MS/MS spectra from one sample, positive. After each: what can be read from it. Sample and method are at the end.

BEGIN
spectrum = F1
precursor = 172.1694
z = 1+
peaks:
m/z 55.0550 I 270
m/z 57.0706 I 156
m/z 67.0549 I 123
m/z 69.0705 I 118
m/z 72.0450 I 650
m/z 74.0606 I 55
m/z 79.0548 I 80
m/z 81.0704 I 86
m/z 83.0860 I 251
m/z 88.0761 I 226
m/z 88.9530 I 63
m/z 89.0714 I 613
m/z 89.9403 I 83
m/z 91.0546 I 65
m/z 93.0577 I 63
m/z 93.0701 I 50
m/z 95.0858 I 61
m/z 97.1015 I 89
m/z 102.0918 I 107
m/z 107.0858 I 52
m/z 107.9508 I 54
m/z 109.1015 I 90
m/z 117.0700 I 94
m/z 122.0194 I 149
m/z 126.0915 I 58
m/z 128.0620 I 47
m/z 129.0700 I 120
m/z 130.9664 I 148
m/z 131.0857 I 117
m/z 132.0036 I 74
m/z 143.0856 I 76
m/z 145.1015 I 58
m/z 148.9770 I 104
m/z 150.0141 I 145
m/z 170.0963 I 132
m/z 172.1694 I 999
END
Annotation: Ion C10H22NO+, likely [M+H]+ of C10H21NO; structure open. Retention time: 2.7 min.
Annotated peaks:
  55.0550 C4H7+ (C6H15NO lost)
  57.0706 C4H9+ (C6H13NO lost)
  67.0549 C5H7+ (C5H15NO lost)
  69.0705 C5H9+ (C5H13NO lost)
  72.0450 C3H6NO+ (C7H16 lost)
  74.0606 C3H8NO+ (C7H14 lost)
  79.0548 C6H7+ (C4H15NO lost)
  81.0704 C6H9+ (C4H13NO lost)
  83.0860 C6H11+ (C4H11NO lost)
  88.0761 C4H10NO+ (C6H12 lost)
  93.0701 C7H9+ (C3H13NO lost)
  95.0858 C7H11+ (C3H11NO lost)
  97.1015 C7H13+ (C3H9NO lost)
  102.0918 C5H12NO+ (C5H10 lost)
  109.1015 C8H13+ (C2H9NO lost)
  172.1694 C10H22NO+ (precursor)
Structure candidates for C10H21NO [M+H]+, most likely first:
  N-pentylpentanamide, CCCCCNC(=O)CCCC, p=0.15
  Decanamide, CCCCCCCCCC(N)=O, p=0.04
  other, p=0.81

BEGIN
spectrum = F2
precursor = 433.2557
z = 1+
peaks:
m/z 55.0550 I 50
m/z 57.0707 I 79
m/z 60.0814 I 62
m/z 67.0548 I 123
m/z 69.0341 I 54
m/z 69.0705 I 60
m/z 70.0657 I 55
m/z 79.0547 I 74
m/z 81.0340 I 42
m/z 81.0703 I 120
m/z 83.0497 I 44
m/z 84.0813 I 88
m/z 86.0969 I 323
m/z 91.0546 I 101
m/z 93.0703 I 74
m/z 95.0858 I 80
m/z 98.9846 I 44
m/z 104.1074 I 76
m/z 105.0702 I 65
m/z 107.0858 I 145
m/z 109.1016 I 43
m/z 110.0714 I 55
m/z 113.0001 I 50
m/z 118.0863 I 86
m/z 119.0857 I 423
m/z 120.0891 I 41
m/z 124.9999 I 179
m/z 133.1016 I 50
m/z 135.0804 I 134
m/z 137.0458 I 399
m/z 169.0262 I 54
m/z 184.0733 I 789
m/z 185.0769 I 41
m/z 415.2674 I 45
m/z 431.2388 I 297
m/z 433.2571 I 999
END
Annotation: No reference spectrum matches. Formula: undetermined. Low-mass fragments fit 133.1016 C10H13+, 119.0857 C9H11+, 118.0863 C5H12NO2+, 110.0714 C5H8N3+, 109.1016 C8H13+, 107.0858 C8H11+, 105.0702 C8H9+, 104.1074 C5H14NO+, 95.0858 C7H11+, 93.0703 C7H9+, 91.0546 C7H7+, 86.0969 C5H12N+, 84.0813 C5H10N+, 83.0497 C5H7O+, 81.0703 C6H9+, 81.0340 C5H5O+, 79.0547 C6H7+, 70.0657 C4H8N+, 69.0705 C5H9+, 69.0341 C4H5O+, 67.0548 C5H7+, 60.0814 C3H10N+, 57.0707 C4H9+, 55.0550 C4H7+. Retention time: 2.8 min.

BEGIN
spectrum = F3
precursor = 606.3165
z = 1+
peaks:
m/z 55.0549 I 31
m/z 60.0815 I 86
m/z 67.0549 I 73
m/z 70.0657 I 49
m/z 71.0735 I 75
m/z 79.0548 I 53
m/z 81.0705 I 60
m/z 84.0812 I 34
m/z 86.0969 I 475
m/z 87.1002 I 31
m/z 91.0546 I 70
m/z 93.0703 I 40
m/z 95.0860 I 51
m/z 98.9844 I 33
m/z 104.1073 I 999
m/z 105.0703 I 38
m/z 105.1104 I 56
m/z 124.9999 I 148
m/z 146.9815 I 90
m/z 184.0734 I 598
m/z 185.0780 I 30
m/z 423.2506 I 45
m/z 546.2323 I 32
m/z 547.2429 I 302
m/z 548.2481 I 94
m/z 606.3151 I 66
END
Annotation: Tentatively the lipid PC 22:5 (C30H50NO8P, [M+Na]+). Retention time: 2.8 min.
Annotated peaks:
  60.0815 C3H10N+
  67.0549 C5H7+
  70.0657 C4H8N+
  79.0548 C6H7+
  81.0705 C6H9+
  86.0969 C5H12N+
  91.0546 C7H7+
  95.0860 C7H11+
  104.1073 C5H14NO+
  146.9815 C2H5NaO4P+
  547.2429 C27H41NaO8P+ (C3H9N lost)
  606.3151 C30H50NNaO8P+ (precursor)

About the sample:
Organism or sample type: Mus musculus
Acquired on: Q Exactive
Preparation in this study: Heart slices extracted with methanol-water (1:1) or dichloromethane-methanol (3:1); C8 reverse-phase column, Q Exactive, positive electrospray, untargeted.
Method: C8 column, positive mode, Q Exactive
Material: heart slices
Latitude and longitude as deposited: 35.19 N, 97.44 W
Extract: methanol-water (1:1)
Data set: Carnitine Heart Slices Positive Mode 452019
